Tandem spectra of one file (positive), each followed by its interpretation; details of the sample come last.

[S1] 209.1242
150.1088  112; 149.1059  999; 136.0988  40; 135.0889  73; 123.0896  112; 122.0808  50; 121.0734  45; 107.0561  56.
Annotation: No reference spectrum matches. No confident formula. Fragments with one fitting formula: 122.0808 C4H12NO3+. It comes off at 214 s.

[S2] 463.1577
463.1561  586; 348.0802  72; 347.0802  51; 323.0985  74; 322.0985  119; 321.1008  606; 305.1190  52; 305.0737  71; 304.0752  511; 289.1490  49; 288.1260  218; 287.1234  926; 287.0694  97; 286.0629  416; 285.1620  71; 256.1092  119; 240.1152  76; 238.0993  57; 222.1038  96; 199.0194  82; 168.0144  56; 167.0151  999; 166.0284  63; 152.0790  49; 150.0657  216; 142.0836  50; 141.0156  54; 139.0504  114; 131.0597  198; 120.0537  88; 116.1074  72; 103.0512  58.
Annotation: Ion C21H28NaO10+, likely [M+Na]+ of C21H28O10; structure open. A better scan would help confirm this. (p = 0.87). It comes off at 222 s.
Chance of each structure for C21H28O10 [M+Na]+: gamma-CEHC glucuronide, Cc1c(OC2OC(C(=O)O)C(O)C(O)C2O)cc2c(c1C)OC(C)(CCC(=O)O)CC2 0.36 | something else 0.64

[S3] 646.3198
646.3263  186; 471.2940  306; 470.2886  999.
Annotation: Ion formula probably C32H49NNaO11+. This ion alone may not settle the call. (p = 0.68). It comes off at 270 s.

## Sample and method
Species: Homo sapiens
Mass spectrometer: maXis
Material: urine
Treatment: shipping simulation
Study: Urine Storage Study 5.16.22
MassIVE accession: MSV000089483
